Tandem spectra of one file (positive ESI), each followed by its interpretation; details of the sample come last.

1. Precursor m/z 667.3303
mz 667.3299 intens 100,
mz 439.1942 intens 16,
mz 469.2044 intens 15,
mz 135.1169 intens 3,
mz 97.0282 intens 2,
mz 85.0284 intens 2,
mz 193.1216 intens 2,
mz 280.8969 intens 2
Tentative composition C32H52NaO13+. (p = 0.68). tR 4.0 min.
Fragment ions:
  m/z 85.0284 C4H5O2+
  m/z 97.0282 C5H5O2+
  m/z 135.1169 C10H15+
  m/z 193.1216 C12H17O2+
  m/z 439.1942 C20H32NaO9+
  m/z 469.2044 C21H34NaO10+
  m/z 667.3299 C32H52NaO13+ (precursor)

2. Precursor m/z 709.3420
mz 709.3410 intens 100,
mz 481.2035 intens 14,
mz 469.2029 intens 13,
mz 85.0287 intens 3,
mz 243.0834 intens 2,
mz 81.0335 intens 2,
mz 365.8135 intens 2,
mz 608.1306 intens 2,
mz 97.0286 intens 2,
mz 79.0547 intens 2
By mass alone: 97.0286 C5H5O2+, 85.0287 C4H5O2+, 81.0335 C5H5O+, 79.0547 C6H7+. Tentative formulas, best first: C34H54NaO14+ (73% of fragment height). tR 4.1 min.

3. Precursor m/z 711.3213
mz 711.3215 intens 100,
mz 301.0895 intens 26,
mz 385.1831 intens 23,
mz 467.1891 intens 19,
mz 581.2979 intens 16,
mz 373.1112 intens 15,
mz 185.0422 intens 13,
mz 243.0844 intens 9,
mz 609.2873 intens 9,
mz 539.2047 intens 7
Ion C33H52NaO15+, likely [M+Na]+ of C33H52O15; structure open. Another ion of the same compound would help confirm this. (p = 0.86). tR 4.1 min.
Fragment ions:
  m/z 185.0422 C6H10NaO5+
  m/z 243.0844 C9H16NaO6+
  m/z 301.0895 C11H18NaO8+
  m/z 373.1112 C14H22NaO10+
  m/z 385.1831 C17H30NaO8+
  m/z 467.1891 C21H32NaO10+
  m/z 581.2979 C30H45O11+
  m/z 609.2873 C29H46NaO12+
  m/z 711.3215 C33H52NaO15+ (precursor)

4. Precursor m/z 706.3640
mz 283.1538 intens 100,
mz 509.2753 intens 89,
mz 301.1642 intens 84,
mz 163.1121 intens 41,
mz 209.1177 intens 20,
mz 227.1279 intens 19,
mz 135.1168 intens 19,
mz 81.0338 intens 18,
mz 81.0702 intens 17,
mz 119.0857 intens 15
Ion C33H56NO15+, likely [M+NH4]+ of C33H52O15; structure open. (p = 0.90). tR 4.1 min.
Fragment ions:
  m/z 81.0338 C5H5O+
  m/z 81.0702 C6H9+
  m/z 119.0857 C9H11+
  m/z 135.1168 C10H15+
  m/z 163.1121 C11H15O+
  m/z 209.1177 C12H17O3+
  m/z 227.1279 C12H19O4+
  m/z 283.1538 C15H23O5+
  m/z 301.1642 C15H25O6+
  m/z 509.2753 C27H41O9+

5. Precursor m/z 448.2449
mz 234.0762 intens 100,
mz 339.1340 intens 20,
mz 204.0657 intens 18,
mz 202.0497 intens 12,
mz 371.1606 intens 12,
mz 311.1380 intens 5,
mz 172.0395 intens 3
Tentative formulas, best first: C23H34N3O6+ (87% of fragment height). tR 4.1 min.

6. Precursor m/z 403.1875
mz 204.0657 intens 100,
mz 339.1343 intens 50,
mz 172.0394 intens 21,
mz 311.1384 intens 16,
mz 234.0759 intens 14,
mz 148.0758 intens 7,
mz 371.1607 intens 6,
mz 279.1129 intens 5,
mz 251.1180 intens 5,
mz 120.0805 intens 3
Tentative formulas, best first: C21H27N2O6+ (89% of fragment height). tR 4.1 min.

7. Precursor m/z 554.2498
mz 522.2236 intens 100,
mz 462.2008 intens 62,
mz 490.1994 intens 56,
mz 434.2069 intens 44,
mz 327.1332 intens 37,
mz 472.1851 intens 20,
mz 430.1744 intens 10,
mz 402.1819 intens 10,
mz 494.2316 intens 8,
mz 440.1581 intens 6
Mass differences fit CH4O to 522.2236. Tentative formulas, best first: C29H36N3O8+ (90% of fragment height). tR 4.3 min.

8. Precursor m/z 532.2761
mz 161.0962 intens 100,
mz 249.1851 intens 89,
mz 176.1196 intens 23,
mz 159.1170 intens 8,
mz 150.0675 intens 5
Tentative formulas, best first: C25H42NO11+ (97% of fragment height). If right, neutral C25H38O11, [M+NH4]+. Assuming C25H42NO11+: fragment formulas: 249.1851 C16H25O2+, 161.0962 C11H13O+, 159.1170 C12H15+. tR 4.3 min.

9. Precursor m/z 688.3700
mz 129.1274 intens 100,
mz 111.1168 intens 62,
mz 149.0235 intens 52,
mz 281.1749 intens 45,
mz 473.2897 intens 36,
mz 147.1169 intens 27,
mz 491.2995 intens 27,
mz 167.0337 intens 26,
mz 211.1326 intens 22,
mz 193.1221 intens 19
Tentative formulas, best first: C37H54NO11+ (100% of fragment height). If right, neutral C37H50O11, [M+NH4]+. Assuming C37H54NO11+: main product ions: 491.2995 C28H43O7+, 473.2897 C28H41O6+, 281.1749 C16H25O4+, 211.1326 C12H19O3+, 193.1221 C12H17O2+, 167.0337 C8H7O4+, 149.0235 C8H5O3+, 147.1169 C11H15+, 129.1274 C8H17O+, 111.1168 C8H15+. tR 4.3 min.

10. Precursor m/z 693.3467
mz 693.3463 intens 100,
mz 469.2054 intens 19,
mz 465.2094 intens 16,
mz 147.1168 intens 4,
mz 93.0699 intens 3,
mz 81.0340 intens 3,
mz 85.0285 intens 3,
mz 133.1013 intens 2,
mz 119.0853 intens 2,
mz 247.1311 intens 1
Tentative composition C34H54NaO13+. (p = 0.63). tR 4.3 min.
Fragment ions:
  m/z 81.0340 C5H5O+
  m/z 85.0285 C4H5O2+
  m/z 93.0699 C7H9+
  m/z 119.0853 C9H11+
  m/z 133.1013 C10H13+
  m/z 147.1168 C11H15+
  m/z 247.1311 C13H20NaO3+
  m/z 465.2094 C22H34NaO9+
  m/z 693.3463 C34H54NaO13+ (precursor)

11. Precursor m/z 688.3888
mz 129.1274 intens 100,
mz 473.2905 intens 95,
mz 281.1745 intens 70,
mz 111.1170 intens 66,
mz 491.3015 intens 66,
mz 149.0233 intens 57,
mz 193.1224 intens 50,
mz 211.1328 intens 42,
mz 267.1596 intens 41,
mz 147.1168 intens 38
By mass alone: 147.1168 C11H15+, 129.1274 C8H17O+, 111.1170 C8H15+. tR 4.3 min.

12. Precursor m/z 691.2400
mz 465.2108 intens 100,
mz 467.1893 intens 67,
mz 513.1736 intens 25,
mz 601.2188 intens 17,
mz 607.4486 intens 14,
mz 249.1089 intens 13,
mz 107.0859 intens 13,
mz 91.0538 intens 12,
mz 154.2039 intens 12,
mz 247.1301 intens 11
Tentative formulas, best first: C25H43N2O20+ (82% of fragment height). If right, neutral C25H42N2O20, [M+H]+. Assuming C25H43N2O20+: assigned ions: 513.1736 C22H29N2O12+, 465.2108 C24H33O9+, 249.1089 C9H17N2O6+, 247.1301 C10H19N2O5+, 107.0859 C8H11+, 91.0538 C7H7+. tR 4.5 min.

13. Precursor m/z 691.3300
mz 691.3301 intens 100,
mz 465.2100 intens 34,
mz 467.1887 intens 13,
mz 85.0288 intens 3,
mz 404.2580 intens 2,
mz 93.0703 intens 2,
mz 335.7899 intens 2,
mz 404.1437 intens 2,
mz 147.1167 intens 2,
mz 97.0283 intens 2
Ion C34H52NaO13+, likely [M+Na]+ of C34H52O13; structure open. (p = 0.80). tR 4.6 min.
Fragment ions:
  m/z 85.0288 C4H5O2+
  m/z 93.0703 C7H9+
  m/z 97.0283 C5H5O2+
  m/z 147.1167 C11H15+
  m/z 467.1887 C21H32NaO10+
  m/z 691.3301 C34H52NaO13+ (precursor)

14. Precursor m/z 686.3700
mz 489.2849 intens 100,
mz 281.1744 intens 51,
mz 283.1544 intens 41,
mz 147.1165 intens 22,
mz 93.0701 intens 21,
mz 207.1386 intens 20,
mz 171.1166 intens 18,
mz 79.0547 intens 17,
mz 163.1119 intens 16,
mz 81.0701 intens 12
By mass alone: 171.1166 C13H15+, 163.1119 C11H15O+, 147.1165 C11H15+, 93.0701 C7H9+, 81.0701 C6H9+, 79.0547 C6H7+. Tentative formulas, best first: C41H52NO8+ (100% of fragment height). tR 4.6 min.

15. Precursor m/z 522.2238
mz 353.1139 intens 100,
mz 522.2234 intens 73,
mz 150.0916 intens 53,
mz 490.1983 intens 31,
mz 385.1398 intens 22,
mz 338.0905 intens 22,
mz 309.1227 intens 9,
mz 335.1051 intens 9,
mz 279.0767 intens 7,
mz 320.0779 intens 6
Mass differences fit CH4O to 490.1983. By mass alone: 150.0916 C9H12NO+. tR 4.7 min.

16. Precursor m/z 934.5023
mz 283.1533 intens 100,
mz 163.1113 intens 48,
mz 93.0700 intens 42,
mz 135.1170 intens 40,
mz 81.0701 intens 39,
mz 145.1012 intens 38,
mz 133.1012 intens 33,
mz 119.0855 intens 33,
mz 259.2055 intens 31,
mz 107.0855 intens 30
Tentative composition C45H76NO19+. (p = 0.59). tR 4.9 min.
Fragment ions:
  m/z 81.0701 C6H9+
  m/z 93.0700 C7H9+
  m/z 107.0855 C8H11+
  m/z 119.0855 C9H11+
  m/z 133.1012 C10H13+
  m/z 135.1170 C10H15+
  m/z 145.1012 C11H13+
  m/z 163.1113 C11H15O+
  m/z 259.2055 C18H27O+
  m/z 283.1533 C15H23O5+

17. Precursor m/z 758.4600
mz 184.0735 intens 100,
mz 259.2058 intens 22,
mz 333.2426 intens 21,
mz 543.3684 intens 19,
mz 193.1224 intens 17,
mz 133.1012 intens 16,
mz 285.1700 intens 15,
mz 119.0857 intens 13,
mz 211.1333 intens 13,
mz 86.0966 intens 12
By mass alone: 133.1012 C10H13+, 119.0857 C9H11+, 86.0966 C5H12N+. Tentative formulas, best first: C39H69NO11P+ (100% of fragment height). tR 4.9 min.

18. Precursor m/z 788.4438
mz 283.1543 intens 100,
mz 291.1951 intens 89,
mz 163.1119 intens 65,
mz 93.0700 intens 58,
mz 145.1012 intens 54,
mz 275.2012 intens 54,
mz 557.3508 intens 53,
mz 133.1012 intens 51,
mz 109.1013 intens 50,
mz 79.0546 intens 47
By mass alone: 163.1119 C11H15O+, 145.1012 C11H13+, 133.1012 C10H13+, 109.1013 C8H13+, 93.0700 C7H9+, 79.0546 C6H7+. tR 4.9 min.

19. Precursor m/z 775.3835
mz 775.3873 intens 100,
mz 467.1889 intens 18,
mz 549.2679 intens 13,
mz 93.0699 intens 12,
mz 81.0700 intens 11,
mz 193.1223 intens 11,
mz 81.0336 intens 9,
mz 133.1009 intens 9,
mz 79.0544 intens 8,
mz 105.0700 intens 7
By mass alone: 133.1009 C10H13+, 105.0700 C8H9+, 93.0699 C7H9+, 81.0700 C6H9+, 81.0336 C5H5O+, 79.0544 C6H7+. tR 4.9 min.

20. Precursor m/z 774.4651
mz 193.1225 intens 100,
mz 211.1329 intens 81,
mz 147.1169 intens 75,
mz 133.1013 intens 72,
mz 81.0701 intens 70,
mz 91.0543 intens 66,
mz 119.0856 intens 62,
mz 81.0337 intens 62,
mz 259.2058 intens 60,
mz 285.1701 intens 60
Ion C39H68NO14+, likely [M+NH4]+ of C39H64O14; structure open. (p = 0.79). tR 5.0 min.
Fragment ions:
  m/z 81.0337 C5H5O+
  m/z 81.0701 C6H9+
  m/z 91.0543 C7H7+
  m/z 119.0856 C9H11+
  m/z 133.1013 C10H13+
  m/z 147.1169 C11H15+
  m/z 193.1225 C12H17O2+
  m/z 211.1329 C12H19O3+
  m/z 259.2058 C18H27O+
  m/z 285.1701 C15H25O5+

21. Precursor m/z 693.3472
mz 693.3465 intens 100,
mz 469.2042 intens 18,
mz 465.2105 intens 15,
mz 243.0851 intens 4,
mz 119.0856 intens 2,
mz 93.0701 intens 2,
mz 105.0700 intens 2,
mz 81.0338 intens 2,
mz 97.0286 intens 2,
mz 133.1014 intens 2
Tentative composition C34H54NaO13+. (p = 0.63). tR 5.0 min.
Fragment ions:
  m/z 81.0338 C5H5O+
  m/z 93.0701 C7H9+
  m/z 97.0286 C5H5O2+
  m/z 105.0700 C8H9+
  m/z 119.0856 C9H11+
  m/z 133.1014 C10H13+
  m/z 243.0851 C9H16NaO6+
  m/z 469.2042 C21H34NaO10+
  m/z 693.3465 C34H54NaO13+ (precursor)

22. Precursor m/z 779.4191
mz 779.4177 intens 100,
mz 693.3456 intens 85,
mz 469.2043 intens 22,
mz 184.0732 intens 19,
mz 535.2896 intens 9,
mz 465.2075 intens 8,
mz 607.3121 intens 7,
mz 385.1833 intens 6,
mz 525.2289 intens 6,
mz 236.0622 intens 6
Ion C39H64NaO14+, likely [M+Na]+ of C39H64O14; structure open. (p = 0.87). tR 5.0 min.
Fragment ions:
  m/z 184.0732 C9H12O4+•
  m/z 385.1833 C17H30NaO8+
  m/z 465.2075 C22H34NaO9+
  m/z 469.2043 C21H34NaO10+
  m/z 525.2289 C24H38NaO11+
  m/z 779.4177 C39H64NaO14+ (precursor)

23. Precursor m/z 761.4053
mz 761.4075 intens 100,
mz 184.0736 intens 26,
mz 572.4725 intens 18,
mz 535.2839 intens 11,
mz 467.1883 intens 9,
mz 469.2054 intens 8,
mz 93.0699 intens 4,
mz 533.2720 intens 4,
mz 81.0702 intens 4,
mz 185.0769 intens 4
By mass alone: 93.0699 C7H9+, 81.0702 C6H9+. tR 5.0 min.

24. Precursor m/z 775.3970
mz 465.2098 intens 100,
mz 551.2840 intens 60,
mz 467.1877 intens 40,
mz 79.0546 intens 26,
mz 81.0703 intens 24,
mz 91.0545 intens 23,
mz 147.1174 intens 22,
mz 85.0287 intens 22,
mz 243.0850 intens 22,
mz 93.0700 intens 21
By mass alone: 147.1174 C11H15+, 93.0700 C7H9+, 91.0545 C7H7+, 85.0287 C4H5O2+, 81.0703 C6H9+, 79.0546 C6H7+. tR 5.0 min.

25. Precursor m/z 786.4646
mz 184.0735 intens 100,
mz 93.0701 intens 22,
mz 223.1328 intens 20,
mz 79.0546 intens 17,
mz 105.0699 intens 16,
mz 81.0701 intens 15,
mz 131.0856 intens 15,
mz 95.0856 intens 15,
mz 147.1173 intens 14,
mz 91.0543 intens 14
By mass alone: 147.1173 C11H15+, 131.0856 C10H11+, 105.0699 C8H9+, 95.0856 C7H11+, 93.0701 C7H9+, 91.0543 C7H7+, 81.0701 C6H9+, 79.0546 C6H7+. tR 5.1 min.

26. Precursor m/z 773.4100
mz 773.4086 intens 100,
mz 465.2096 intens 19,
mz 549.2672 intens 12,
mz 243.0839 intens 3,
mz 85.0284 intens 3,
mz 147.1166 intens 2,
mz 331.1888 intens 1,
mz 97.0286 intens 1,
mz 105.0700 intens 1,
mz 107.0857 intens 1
Tentative composition C40H62NaO13+. (p = 0.56). tR 5.2 min.
Fragment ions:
  m/z 85.0284 C4H5O2+
  m/z 97.0286 C5H5O2+
  m/z 105.0700 C8H9+
  m/z 107.0857 C8H11+
  m/z 147.1166 C11H15+
  m/z 243.0839 C9H16NaO6+
  m/z 331.1888 C18H28NaO4+
  m/z 465.2096 C22H34NaO9+
  m/z 773.4086 C40H62NaO13+ (precursor)

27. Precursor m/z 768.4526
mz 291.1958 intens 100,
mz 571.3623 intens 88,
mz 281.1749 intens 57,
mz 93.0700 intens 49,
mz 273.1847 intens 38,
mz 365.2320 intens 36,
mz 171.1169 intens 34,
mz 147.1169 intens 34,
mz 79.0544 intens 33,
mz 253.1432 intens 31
Ion C40H66NO13+, likely [M+NH4]+ of C40H62O13; structure open. (p = 0.75). tR 5.2 min.
Fragment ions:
  m/z 79.0544 C6H7+
  m/z 93.0700 C7H9+
  m/z 147.1169 C11H15+
  m/z 171.1169 C13H15+
  m/z 253.1432 C14H21O4+
  m/z 273.1847 C18H25O2+
  m/z 281.1749 C16H25O4+
  m/z 291.1958 C18H27O3+
  m/z 365.2320 C21H33O5+
  m/z 571.3623 C34H51O7+

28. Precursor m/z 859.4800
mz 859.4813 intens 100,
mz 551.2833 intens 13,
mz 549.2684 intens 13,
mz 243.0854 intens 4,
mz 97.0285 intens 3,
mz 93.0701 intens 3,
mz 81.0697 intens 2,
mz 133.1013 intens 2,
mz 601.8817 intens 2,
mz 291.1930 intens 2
By mass alone: 133.1013 C10H13+, 97.0285 C5H5O2+, 93.0701 C7H9+, 81.0697 C6H9+. tR 5.2 min.

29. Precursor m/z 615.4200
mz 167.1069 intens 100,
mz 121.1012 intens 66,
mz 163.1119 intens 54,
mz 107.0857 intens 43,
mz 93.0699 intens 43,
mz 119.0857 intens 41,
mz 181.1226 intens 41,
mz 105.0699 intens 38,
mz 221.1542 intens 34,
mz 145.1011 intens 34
By mass alone: 163.1119 C11H15O+, 145.1011 C11H13+, 121.1012 C9H13+, 119.0857 C9H11+, 107.0857 C8H11+, 105.0699 C8H9+, 93.0699 C7H9+. Tentative formulas, best first: C44H55O2+ (100% of fragment height). tR 5.2 min.

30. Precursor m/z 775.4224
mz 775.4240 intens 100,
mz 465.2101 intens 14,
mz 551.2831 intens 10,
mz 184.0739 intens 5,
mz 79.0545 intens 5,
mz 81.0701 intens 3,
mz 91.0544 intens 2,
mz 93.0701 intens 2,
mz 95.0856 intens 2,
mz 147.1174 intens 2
By mass alone: 147.1174 C11H15+, 95.0856 C7H11+, 93.0701 C7H9+, 91.0544 C7H7+, 81.0701 C6H9+, 79.0545 C6H7+. tR 5.3 min.

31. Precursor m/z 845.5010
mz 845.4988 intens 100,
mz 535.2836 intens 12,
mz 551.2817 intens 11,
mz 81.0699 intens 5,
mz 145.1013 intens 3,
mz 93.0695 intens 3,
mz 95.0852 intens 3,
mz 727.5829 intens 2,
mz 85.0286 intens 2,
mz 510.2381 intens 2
By mass alone: 145.1013 C11H13+, 95.0852 C7H11+, 93.0695 C7H9+, 85.0286 C4H5O2+, 81.0699 C6H9+. tR 5.3 min.

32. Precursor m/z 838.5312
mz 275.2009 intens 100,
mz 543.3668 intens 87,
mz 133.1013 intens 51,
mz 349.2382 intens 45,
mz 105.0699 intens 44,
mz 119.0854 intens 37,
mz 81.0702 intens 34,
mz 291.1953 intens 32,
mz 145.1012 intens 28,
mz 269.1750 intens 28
Tentative composition C45H76NO13+. (p = 0.51). tR 5.4 min.
Fragment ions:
  m/z 81.0702 C6H9+
  m/z 105.0699 C8H9+
  m/z 119.0854 C9H11+
  m/z 133.1013 C10H13+
  m/z 145.1012 C11H13+
  m/z 269.1750 C15H25O4+
  m/z 275.2009 C18H27O2+
  m/z 291.1953 C18H27O3+
  m/z 349.2382 C21H33O4+
  m/z 543.3668 C33H51O6+

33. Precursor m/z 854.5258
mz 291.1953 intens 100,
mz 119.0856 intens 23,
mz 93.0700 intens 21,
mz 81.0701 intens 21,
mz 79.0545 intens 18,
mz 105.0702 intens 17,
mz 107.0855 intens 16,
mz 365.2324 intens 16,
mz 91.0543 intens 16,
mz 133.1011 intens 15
By mass alone: 133.1011 C10H13+, 119.0856 C9H11+, 107.0855 C8H11+, 105.0702 C8H9+, 93.0700 C7H9+, 91.0543 C7H7+, 81.0701 C6H9+, 79.0545 C6H7+. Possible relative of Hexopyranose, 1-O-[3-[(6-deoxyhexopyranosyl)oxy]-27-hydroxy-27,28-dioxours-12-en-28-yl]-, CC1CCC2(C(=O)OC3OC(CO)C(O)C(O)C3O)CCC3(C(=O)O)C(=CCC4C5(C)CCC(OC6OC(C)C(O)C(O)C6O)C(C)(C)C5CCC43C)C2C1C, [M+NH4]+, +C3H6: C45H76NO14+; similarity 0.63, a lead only. tR 5.4 min.

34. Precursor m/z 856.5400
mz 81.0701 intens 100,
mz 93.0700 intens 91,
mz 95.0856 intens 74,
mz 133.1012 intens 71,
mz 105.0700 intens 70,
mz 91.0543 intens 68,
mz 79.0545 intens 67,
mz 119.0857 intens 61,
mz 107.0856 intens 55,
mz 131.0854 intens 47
By mass alone: 133.1012 C10H13+, 131.0854 C10H11+, 119.0857 C9H11+, 107.0856 C8H11+, 105.0700 C8H9+, 95.0856 C7H11+, 93.0700 C7H9+, 91.0543 C7H7+, 81.0701 C6H9+, 79.0545 C6H7+. tR 5.4 min.

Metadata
Source: Cucumis melo
Acquired on: q-exactive
Sample: time: 45 days plant; treatment: untreated seeds (control); material: leaf
Study: Bacterized plants 2 - control and 3610
Keywords: Bacillus, melon
